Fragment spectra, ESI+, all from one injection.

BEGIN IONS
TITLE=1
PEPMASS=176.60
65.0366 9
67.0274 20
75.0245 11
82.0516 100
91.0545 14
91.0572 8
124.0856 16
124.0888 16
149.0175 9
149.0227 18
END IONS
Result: Unassigned. Retention 1052 s.

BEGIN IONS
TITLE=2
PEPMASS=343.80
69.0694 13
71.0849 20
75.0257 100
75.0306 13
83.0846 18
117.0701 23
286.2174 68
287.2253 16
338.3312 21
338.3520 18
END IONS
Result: By mass alone: 117.0701 C9H9+. Retention 1052 s.

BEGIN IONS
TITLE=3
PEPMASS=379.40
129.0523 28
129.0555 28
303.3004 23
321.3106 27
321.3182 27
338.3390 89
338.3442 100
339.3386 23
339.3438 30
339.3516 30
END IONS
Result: No annotation. Retention 1052 s.

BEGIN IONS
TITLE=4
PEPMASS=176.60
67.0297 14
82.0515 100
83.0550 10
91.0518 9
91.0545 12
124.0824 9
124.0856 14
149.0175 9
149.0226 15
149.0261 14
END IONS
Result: Unassigned. Retention 1052 s.

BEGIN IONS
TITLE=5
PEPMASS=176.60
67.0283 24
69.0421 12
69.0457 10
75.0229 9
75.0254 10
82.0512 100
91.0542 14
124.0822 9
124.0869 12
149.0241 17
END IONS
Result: No confident match or formula. Retention 1053 s.

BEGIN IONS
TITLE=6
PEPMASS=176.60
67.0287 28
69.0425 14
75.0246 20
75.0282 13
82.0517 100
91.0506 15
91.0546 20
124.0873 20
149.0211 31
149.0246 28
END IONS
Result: No confident match or formula. Retention 1054 s.

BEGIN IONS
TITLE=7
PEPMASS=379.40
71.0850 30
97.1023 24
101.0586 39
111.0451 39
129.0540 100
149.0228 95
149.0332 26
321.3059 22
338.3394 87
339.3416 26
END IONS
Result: No annotation. Retention 1054 s.

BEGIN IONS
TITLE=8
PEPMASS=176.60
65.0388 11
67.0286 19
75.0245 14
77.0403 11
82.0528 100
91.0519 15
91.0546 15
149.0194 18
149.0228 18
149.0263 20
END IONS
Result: No confident match or formula. Retention 1055 s.

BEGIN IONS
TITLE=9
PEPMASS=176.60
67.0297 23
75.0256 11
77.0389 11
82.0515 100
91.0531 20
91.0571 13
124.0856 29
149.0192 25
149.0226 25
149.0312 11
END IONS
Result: No annotation. Retention 1056 s.

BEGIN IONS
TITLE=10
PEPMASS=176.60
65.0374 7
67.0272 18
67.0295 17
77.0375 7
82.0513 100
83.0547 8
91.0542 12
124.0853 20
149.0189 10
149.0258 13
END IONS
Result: No annotation. Retention 1058 s.

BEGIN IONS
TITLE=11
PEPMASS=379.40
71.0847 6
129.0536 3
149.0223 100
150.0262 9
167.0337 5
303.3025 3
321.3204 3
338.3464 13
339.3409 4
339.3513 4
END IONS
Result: By mass alone: 167.0337 C8H7O4+. Retention 1058 s.

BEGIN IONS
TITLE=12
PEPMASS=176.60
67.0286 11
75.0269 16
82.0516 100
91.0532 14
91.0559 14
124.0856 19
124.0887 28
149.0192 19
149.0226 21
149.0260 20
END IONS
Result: Not annotated. Retention 1058 s.

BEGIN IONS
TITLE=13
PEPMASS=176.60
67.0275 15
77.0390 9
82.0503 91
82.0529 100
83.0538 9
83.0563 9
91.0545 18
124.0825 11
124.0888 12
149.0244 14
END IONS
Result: No annotation. Retention 1059 s.

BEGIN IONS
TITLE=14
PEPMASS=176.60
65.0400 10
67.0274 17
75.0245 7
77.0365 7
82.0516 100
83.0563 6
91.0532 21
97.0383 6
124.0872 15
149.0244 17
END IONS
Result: Unknown. Retention 1060 s.

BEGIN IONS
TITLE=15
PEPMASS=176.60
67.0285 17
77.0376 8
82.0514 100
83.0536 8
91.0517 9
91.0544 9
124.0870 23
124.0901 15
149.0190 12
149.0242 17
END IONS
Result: Not annotated. Retention 1061 s.

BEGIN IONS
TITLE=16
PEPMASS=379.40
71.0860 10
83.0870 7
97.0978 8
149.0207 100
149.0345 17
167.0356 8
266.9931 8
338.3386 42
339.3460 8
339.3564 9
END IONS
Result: By mass alone: 71.0860 C5H11+. Retention 1061 s.

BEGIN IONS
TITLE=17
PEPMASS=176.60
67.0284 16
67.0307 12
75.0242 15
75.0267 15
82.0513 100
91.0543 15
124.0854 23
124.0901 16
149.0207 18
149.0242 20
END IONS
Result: No confident match or formula. Retention 1062 s.

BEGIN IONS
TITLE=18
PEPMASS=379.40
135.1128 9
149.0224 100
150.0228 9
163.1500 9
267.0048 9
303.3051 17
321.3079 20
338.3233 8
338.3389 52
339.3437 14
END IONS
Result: By mass alone: 135.1128 C5H15N2O2+. Retention 1062 s.

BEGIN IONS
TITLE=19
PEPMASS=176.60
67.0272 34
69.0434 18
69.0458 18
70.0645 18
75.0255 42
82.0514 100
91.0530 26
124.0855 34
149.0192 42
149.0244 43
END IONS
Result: Unassigned. Retention 1063 s.

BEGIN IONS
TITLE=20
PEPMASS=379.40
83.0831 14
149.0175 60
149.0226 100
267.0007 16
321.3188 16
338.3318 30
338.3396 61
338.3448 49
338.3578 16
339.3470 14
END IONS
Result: Unknown. Retention 1063 s.

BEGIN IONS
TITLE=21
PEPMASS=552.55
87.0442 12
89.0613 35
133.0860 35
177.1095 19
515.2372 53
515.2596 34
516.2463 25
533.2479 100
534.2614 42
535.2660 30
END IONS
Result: By mass alone: 133.0860 C6H13O3+, 87.0442 C4H7O2+. Retention 1063 s.

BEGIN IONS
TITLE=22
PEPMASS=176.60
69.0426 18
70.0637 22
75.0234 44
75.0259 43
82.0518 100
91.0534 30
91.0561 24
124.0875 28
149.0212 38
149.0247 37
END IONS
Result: No annotation. Retention 1064 s.

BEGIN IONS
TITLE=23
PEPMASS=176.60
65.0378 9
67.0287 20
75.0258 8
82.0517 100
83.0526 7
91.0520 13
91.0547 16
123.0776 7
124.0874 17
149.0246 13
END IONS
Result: Not annotated. Retention 1064 s.

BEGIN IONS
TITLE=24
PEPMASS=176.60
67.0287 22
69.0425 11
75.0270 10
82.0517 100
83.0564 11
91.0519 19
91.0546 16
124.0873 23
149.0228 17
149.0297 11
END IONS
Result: Not annotated. Retention 1066 s.

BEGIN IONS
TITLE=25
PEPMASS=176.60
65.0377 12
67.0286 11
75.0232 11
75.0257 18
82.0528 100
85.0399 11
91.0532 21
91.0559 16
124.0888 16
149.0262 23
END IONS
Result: Not annotated. Retention 1067 s.

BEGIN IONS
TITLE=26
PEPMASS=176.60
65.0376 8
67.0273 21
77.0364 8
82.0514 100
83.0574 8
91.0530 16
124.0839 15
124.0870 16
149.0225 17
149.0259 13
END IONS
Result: Unknown. Retention 1068 s.

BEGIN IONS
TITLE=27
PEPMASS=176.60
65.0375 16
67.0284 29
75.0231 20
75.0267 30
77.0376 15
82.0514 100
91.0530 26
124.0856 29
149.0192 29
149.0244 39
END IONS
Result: No annotation. Retention 1071 s.

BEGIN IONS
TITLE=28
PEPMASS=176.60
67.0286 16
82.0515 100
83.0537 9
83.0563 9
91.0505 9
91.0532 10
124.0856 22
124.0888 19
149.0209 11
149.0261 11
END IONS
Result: No annotation. Retention 1071 s.

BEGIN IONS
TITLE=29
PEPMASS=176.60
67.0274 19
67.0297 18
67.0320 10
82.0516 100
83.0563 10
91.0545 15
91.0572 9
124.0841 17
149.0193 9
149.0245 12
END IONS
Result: Not annotated. Retention 1072 s.

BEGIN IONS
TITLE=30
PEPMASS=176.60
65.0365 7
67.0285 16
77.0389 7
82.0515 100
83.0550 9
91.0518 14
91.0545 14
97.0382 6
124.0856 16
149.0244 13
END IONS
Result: Unassigned. Retention 1073 s.

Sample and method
Organism listed for the study: Water
Study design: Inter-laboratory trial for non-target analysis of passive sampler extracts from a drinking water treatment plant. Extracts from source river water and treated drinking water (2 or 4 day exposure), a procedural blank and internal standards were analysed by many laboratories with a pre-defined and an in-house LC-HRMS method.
Method: in-house method, reversed-phase LC-HRMS
Material: river water passive sampler extract
